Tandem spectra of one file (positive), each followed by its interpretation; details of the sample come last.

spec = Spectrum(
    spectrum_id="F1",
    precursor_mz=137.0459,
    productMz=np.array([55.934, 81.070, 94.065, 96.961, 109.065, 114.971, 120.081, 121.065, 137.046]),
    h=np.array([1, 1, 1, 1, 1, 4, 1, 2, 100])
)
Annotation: Best ion formula, uncertain: C5H5N4O+. The call may need more than this one scan. RT = 76 s CE 30.

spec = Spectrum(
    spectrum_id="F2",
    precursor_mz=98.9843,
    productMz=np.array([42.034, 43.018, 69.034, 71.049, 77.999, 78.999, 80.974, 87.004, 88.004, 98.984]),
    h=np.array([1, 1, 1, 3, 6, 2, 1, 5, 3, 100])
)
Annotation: No formula scored well. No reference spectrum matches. The spectrum may be mixed. RT = 77 s CE 30.

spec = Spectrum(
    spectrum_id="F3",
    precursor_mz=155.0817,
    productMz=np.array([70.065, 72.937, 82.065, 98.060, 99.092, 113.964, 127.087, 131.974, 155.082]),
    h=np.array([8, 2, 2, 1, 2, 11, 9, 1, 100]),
    ann=["C4H8N+ (loss of C3H3NO2)", "", "C5H8N+ (loss of C2H3NO2)", "C5H8NO+ (loss of C2H3NO)", "C5H11N2+ (loss of C2O2)", "", "C6H11N2O+ (loss of CO)", "", "C7H11N2O2+ precursor"]
)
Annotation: The ion is C7H11N2O2+. May be an in-source fragment. RT = 76 s CE 30.

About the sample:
Species: Lacticaseibacillus casei
Instrument: Thermo Orbitrap Exploris 120
Material: bacterial cells
Method: positive ion mode, reversed phase
Genotype: wild type
Dose: 1.5 mM
Medium: MRS
Treatment: hydrogen peroxide oxidative stress
Time: 2 hours
Title: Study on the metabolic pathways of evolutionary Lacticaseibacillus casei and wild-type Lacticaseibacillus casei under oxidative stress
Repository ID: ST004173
